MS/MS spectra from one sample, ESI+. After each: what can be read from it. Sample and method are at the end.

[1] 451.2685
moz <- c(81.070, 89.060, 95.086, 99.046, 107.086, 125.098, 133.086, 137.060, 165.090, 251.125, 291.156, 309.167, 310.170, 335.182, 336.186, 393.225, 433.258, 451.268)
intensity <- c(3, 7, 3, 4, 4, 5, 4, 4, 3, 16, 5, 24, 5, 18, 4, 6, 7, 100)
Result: Precursor loses H2O to 433.258. Fragments with one fitting formula: 107.086 C8H11+, 95.086 C7H11+, 89.060 C4H9O2+, 81.070 C6H9+. Candidate ion formulas, none certain: C23H40NaO7+ (score 0.19, explains 75%). Retention 3.7 min.

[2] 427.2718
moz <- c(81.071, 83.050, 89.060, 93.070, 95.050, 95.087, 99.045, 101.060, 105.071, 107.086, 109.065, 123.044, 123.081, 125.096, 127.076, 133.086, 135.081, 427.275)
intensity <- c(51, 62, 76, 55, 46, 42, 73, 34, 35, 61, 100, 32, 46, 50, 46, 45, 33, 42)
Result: Fragments with one fitting formula: 127.076 C7H11O2+, 123.044 C7H7O2+, 109.065 C7H9O+, 107.086 C8H11+, 101.060 C5H9O2+, 99.045 C5H7O2+, 95.050 C6H7O+, 93.070 C7H9+, 89.060 C4H9O2+, 83.050 C5H7O+, 81.071 C6H9+. Retention 3.7 min.

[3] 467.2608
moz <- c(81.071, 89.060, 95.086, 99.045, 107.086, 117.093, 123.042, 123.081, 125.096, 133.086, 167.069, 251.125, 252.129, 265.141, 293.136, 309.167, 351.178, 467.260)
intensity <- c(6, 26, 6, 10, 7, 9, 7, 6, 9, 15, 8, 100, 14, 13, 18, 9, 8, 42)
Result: Tentative composition C23H40NaO8+. This spectrum alone may not be enough to confirm it. Confidence 0.53. Retention 3.6 min.
Peak formulas, by exact mass: 89.060: C4H9O2+ | 95.086: C7H11+ | 99.045: C5H7O2+ | 107.086: C8H11+ | 123.042: C5H8NaO2+ | 167.069: C7H12NaO3+ | 251.125: C12H20NaO4+ | 265.141: C13H22NaO4+ | 293.136: C14H22NaO5+ | 309.167: C15H26NaO5+ | 351.178: C17H28NaO6+ | 467.260: C23H40NaO8+ precursor

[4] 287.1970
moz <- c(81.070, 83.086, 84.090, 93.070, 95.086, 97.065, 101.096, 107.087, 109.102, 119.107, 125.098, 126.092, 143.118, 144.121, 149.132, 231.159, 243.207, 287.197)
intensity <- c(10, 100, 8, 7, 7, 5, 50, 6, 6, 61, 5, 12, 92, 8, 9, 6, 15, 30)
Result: Ion C14H27N2O4+, likely [M+H]+ of C14H26N2O4; structure open. Confidence 0.71. Retention 3.7 min.
Peak formulas, by exact mass: 81.070: C6H9+ | 83.086: C6H11+ | 93.070: C7H9+ | 95.086: C7H11+ | 97.065: C6H9O+ | 101.096: C6H13O+ | 109.102: C8H13+ | 119.107: C6H15O2+ | 126.092: C7H12NO+ | 143.118: C7H15N2O+ | 149.132: C11H17+ | 231.159: C12H23O4+ (C2H4N2 lost) | 243.207: C13H27N2O2+ (CO2 lost) | 287.197: C14H27N2O4+ precursor

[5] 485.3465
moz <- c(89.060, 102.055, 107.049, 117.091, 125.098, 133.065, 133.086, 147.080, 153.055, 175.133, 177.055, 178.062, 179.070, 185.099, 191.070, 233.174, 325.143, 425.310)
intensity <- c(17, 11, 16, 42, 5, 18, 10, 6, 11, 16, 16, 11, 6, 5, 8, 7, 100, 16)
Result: Fragments with one fitting formula: 117.091 C6H13O2+, 107.049 C7H7O+, 102.055 C4H8NO2+, 89.060 C4H9O2+. Retention 3.7 min.

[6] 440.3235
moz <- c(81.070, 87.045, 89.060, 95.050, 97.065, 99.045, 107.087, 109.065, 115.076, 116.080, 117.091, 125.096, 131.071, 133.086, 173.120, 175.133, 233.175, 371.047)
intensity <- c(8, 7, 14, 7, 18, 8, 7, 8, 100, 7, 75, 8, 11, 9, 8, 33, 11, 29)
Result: Tentative composition C21H46NO8+. This scan alone may not settle the call. Confidence 0.71. Retention 3.7 min.
Peak formulas, by exact mass: 81.070: C6H9+ | 87.045: C4H7O2+ | 89.060: C4H9O2+ | 95.050: C6H7O+ | 97.065: C6H9O+ | 99.045: C5H7O2+ | 109.065: C7H9O+ | 115.076: C6H11O2+ | 117.091: C6H13O2+ | 131.071: C6H11O3+ | 175.133: C9H19O3+ | 233.175: C12H25O4+

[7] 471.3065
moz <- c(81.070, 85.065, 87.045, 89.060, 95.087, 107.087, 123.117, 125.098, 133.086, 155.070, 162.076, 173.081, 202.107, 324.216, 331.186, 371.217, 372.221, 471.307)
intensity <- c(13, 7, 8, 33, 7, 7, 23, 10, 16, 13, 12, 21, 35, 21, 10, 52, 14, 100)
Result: Tentative composition C24H43N2O7+. This scan alone may not settle the call. Confidence 0.76. Retention 3.7 min.
Peak formulas, by exact mass: 81.070: C6H9+ | 85.065: C5H9O+ | 87.045: C4H7O2+ | 123.117: C9H15+ | 155.070: C8H11O3+ | 162.076: C6H12NO4+ | 173.081: C8H13O4+ | 202.107: C9H16NO4+ | 324.216: C18H30NO4+ | 331.186: C15H27N2O6+ | 371.217: C18H31N2O6+ | 471.307: C24H43N2O7+ precursor

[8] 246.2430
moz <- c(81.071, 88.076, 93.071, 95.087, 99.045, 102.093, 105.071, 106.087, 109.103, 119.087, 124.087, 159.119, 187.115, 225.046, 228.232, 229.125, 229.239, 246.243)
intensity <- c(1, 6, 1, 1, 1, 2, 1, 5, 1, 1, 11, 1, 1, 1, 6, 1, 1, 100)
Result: The ion is C14H32NO2+. Confidence 0.97. Retention 3.7 min.
Peak formulas, by exact mass: 228.232: C14H30NO+ (H2O lost) | 246.243: C14H32NO2+ precursor

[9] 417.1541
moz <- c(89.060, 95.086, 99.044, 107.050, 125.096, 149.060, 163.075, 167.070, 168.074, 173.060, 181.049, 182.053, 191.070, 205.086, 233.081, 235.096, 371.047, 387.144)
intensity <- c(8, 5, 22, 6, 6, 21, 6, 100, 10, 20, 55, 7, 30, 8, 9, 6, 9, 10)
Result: Ion C22H25O8+, likely [M+H]+ of C22H24O8; structure open. Confidence 0.79. Retention 3.7 min.
Peak formulas, by exact mass: 89.060: C4H9O2+ | 95.086: C7H11+ | 99.044: C5H7O2+ | 107.050: C7H7O+ | 149.060: C9H9O2+ | 163.075: C10H11O2+ | 167.070: C9H11O3+ | 173.060: C11H9O2+ | 181.049: C9H9O4+ | 191.070: C11H11O3+ | 205.086: C12H13O3+ | 233.081: C13H13O4+ | 235.096: C13H15O4+ | 387.144: C21H23O7+ (CH2O lost)
Structure candidates, most likely first: COc1cc(C2OCC3C(c4cc(OC)c5c(c4)OCO5)OCC23)cc(OC)c1O as [M+H]+ (7%) | COc1cc(C2OCC3C(c4cc(OC)c(O)c(OC)c4)OCC23)cc(C=O)c1O as [M+H]+ (4%) | Ciwujiatone, COc1cc(C(=O)C2COC(c3cc(OC)c(O)c(OC)c3)C2CO)cc(OC)c1O as [M+H-H2O]+ (4%) | 1-Acetoxypinoresinol, COc1cc(C2OCC3(OC(C)=O)C(c4ccc(O)c(OC)c4)OCC23)ccc1O as [M+H]+ (4%) | none of these (81%)

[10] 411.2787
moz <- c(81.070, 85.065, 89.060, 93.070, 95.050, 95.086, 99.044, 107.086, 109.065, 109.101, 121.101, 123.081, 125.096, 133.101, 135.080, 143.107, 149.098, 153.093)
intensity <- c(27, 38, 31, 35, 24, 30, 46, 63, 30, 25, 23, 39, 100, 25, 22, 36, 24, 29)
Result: Fragments with one fitting formula: 121.101 C9H13+, 109.101 C8H13+, 109.065 C7H9O+, 107.086 C8H11+, 99.044 C5H7O2+, 95.086 C7H11+, 95.050 C6H7O+, 93.070 C7H9+, 89.060 C4H9O2+, 85.065 C5H9O+, 81.070 C6H9+. Retention 3.7 min.

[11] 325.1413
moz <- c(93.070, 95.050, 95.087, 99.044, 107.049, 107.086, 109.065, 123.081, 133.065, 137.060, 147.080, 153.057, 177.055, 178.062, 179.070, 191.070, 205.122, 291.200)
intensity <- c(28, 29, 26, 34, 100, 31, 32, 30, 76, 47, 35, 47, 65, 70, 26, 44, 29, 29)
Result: Fragments with one fitting formula: 109.065 C7H9O+, 107.086 C8H11+, 107.049 C7H7O+, 99.044 C5H7O2+, 95.050 C6H7O+, 93.070 C7H9+. Retention 3.7 min.

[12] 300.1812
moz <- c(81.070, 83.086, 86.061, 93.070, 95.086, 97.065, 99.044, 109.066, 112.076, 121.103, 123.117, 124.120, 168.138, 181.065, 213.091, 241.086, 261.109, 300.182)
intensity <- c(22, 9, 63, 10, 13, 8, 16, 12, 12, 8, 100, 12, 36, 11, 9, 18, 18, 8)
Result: Tentative composition C15H26NO5+. Confidence 0.81. Retention 3.7 min.
Peak formulas, by exact mass: 81.070: C6H9+ | 83.086: C6H11+ | 86.061: C4H8NO+ | 93.070: C7H9+ | 95.086: C7H11+ | 97.065: C6H9O+ | 99.044: C5H7O2+ | 112.076: C6H10NO+ | 123.117: C9H15+ | 168.138: C10H18NO+ | 300.182: C15H26NO5+ precursor

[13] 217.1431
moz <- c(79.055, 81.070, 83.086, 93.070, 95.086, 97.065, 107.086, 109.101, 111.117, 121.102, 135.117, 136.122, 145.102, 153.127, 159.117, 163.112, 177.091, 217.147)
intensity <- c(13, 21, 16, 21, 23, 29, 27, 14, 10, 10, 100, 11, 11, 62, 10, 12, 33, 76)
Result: Precursor loses 3 H2O to 163.112, CH2O2 + H2O to 153.127. Fragments with one fitting formula: 111.117 C8H15+, 109.101 C8H13+, 97.065 C6H9O+, 95.086 C7H11+, 83.086 C6H11+, 81.070 C6H9+. Retention 3.6 min.

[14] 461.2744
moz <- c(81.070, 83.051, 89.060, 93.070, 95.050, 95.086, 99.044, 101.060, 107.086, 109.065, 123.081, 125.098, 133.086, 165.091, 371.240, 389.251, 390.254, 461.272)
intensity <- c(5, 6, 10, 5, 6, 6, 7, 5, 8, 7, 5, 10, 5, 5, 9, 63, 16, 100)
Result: Tentative composition C21H42NaO9+. This scan alone may not settle the call. Confidence 0.64. Retention 3.7 min.
Peak formulas, by exact mass: 81.070: C6H9+ | 89.060: C4H9O2+ | 93.070: C7H9+ | 95.050: C6H7O+ | 95.086: C7H11+ | 99.044: C5H7O2+ | 101.060: C5H9O2+ | 107.086: C8H11+ | 109.065: C7H9O+ | 165.091: C10H13O2+ | 371.240: C18H36NaO6+ (C3H6O3 lost) | 389.251: C18H38NaO7+ (C3H4O2 lost) | 461.272: C21H42NaO9+ precursor
Structure candidates for C21H42O9 [M+Na]+, most likely first: CC(O)COC(C)COC(C)COC(C)COC(C)COC(C)COCCC(=O)O (13%) | CC(O)COC(C)COC(C)COC(C)COC(C)COC(C)COC(C)C(=O)O (in silico) (6%) | none of these (81%)

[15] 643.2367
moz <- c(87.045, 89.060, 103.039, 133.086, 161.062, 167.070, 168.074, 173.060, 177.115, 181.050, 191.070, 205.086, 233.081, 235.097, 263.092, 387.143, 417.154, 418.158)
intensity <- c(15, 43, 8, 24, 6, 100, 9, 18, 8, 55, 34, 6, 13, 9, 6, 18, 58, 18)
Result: Ion C33H39O13+, likely [M+H]+ of C33H38O13; structure open. Confidence 0.71. Retention 3.7 min.
Peak formulas, by exact mass: 87.045: C4H7O2+ | 89.060: C4H9O2+ | 103.039: C4H7O3+ | 167.070: C9H11O3+ | 173.060: C11H9O2+ | 181.050: C9H9O4+ | 191.070: C11H11O3+ | 205.086: C12H13O3+ | 233.081: C13H13O4+ | 235.097: C13H15O4+ | 263.092: C14H15O5+ | 387.143: C21H23O7+ | 417.154: C22H25O8+

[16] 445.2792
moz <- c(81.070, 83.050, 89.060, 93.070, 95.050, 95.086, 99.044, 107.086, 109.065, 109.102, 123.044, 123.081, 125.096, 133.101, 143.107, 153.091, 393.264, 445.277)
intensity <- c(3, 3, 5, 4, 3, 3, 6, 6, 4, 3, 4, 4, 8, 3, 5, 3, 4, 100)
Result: Candidate ion formulas, none certain: C23H41O8+ (score 0.80, explains 100%). Top candidate: [M+H]+ of C23H40O8. Under C23H41O8+: main product ions: 153.091 C9H13O2+, 143.107 C8H15O2+, 123.044 C7H7O2+, 109.102 C8H13+, 109.065 C7H9O+, 107.086 C8H11+, 99.044 C5H7O2+, 95.086 C7H11+, 95.050 C6H7O+, 93.070 C7H9+, 89.060 C4H9O2+, 83.050 C5H7O+, 81.070 C6H9+. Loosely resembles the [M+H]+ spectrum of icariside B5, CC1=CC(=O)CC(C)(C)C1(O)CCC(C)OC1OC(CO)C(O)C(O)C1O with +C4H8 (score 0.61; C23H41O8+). Retention 3.7 min.

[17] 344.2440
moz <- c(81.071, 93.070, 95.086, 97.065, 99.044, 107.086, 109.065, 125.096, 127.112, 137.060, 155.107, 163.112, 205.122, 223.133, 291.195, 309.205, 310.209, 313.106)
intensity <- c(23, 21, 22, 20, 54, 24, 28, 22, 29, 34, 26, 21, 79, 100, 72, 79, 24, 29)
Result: Ion C18H34NO5+, likely [M+NH4]+ of C18H30O5; structure open. Confidence 0.90. Retention 3.7 min.
Peak formulas, by exact mass: 81.071: C6H9+ | 93.070: C7H9+ | 95.086: C7H11+ | 97.065: C6H9O+ | 99.044: C5H7O2+ | 107.086: C8H11+ | 109.065: C7H9O+ | 127.112: C8H15O+ | 137.060: C8H9O2+ | 155.107: C9H15O2+ | 163.112: C11H15O+ | 291.195: C18H27O3+ (2 H2O + NH3 lost) | 309.205: C18H29O4+ (H2O + NH3 lost)

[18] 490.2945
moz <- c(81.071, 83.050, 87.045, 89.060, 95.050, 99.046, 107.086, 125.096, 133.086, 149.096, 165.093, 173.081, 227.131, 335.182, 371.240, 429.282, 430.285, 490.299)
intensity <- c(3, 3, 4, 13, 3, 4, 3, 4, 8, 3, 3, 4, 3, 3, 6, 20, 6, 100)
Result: Fragments with one fitting formula: 149.096 C10H13O+, 107.086 C8H11+, 95.050 C6H7O+, 89.060 C4H9O2+, 87.045 C4H7O2+, 83.050 C5H7O+, 81.071 C6H9+. Retention 3.7 min.

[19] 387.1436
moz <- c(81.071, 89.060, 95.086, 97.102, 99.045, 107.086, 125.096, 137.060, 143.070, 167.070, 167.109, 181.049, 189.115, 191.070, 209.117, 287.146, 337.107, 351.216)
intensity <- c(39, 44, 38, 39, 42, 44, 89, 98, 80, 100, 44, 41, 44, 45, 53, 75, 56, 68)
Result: Fragments with one fitting formula: 107.086 C8H11+, 99.045 C5H7O2+, 97.102 C7H13+, 95.086 C7H11+, 89.060 C4H9O2+, 81.071 C6H9+. Retention 3.6 min.

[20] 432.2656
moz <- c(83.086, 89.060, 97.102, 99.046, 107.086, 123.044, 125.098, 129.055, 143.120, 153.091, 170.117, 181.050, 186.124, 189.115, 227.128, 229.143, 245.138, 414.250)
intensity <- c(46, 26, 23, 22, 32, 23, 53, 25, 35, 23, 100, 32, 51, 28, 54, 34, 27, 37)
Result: Fragments with one fitting formula: 123.044 C7H7O2+, 107.086 C8H11+, 97.102 C7H13+, 89.060 C4H9O2+, 83.086 C6H11+. Retention 3.6 min.

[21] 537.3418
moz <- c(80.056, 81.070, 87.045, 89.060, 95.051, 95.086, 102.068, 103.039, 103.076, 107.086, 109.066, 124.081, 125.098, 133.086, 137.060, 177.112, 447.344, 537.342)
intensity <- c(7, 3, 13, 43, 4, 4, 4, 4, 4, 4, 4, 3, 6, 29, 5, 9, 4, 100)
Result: Fragments with one fitting formula: 107.086 C8H11+, 103.076 C5H11O2+, 103.039 C4H7O3+, 95.086 C7H11+, 89.060 C4H9O2+, 87.045 C4H7O2+, 81.070 C6H9+. Retention 3.7 min.

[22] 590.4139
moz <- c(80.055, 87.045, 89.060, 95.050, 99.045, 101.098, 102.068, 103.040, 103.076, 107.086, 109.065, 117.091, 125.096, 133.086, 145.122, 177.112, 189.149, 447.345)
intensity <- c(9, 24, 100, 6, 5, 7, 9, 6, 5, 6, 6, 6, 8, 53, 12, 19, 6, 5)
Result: Tentative composition C27H60NO12+. Confidence 0.80. Retention 3.7 min.
Peak formulas, by exact mass: 87.045: C4H7O2+ | 89.060: C4H9O2+ | 95.050: C6H7O+ | 99.045: C5H7O2+ | 103.076: C5H11O2+ | 107.086: C8H11+ | 109.065: C7H9O+ | 117.091: C6H13O2+ | 145.122: C8H17O2+ | 177.112: C8H17O4+ | 189.149: C10H21O3+

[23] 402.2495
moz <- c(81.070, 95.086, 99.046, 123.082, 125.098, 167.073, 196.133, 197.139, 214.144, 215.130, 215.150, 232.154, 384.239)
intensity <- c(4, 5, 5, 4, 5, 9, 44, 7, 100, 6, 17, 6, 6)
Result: Ion C20H36NO7+, likely [M+H]+ of C20H35NO7; structure open. Confidence 0.89. Retention 3.7 min.
Peak formulas, by exact mass: 81.070: C6H9+ | 95.086: C7H11+ | 196.133: C11H18NO2+ | 214.144: C11H20NO3+ | 232.154: C11H22NO4+ | 384.239: C20H34NO6+ (H2O lost)
Structure candidates for C20H35NO7 [M+H]+, most likely first: O=C(O)CCCCCCCC(=O)NCCOC(=O)CCCCCCCC(=O)O (in silico) (14%) | none of these (86%)

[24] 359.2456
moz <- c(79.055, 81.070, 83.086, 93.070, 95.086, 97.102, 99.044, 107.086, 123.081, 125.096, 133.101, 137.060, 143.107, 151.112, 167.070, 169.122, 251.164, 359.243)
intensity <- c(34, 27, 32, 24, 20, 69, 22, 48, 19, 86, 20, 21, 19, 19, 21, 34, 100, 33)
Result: Fragments with one fitting formula: 143.107 C8H15O2+, 107.086 C8H11+, 99.044 C5H7O2+, 97.102 C7H13+, 95.086 C7H11+, 93.070 C7H9+, 83.086 C6H11+, 81.070 C6H9+, 79.055 C6H7+. Retention 3.6 min.

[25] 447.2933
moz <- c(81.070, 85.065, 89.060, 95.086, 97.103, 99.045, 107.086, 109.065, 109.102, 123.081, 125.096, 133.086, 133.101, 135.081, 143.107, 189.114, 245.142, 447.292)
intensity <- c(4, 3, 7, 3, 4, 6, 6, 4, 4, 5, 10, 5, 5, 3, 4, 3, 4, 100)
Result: Ion C21H44NaO8+, likely [M+Na]+ of C21H44O8; structure open. Another ion of the same compound would help confirm this. Confidence 0.72. Retention 3.7 min.
Peak formulas, by exact mass: 81.070: C6H9+ | 85.065: C5H9O+ | 89.060: C4H9O2+ | 95.086: C7H11+ | 99.045: C5H7O2+ | 107.086: C8H11+ | 109.065: C7H9O+ | 109.102: C8H13+ | 143.107: C8H15O2+ | 447.292: C21H44NaO8+ precursor

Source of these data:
Listed for the study as a whole: Homo sapiens, environmental samples
MS platform: Orbitrap (Q-Exactive)
Preparation in this study: Swab samples analysed by untargeted LC-MS/MS on a Q-Exactive Orbitrap.
Study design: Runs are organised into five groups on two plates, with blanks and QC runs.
Sample: material: swab
Repository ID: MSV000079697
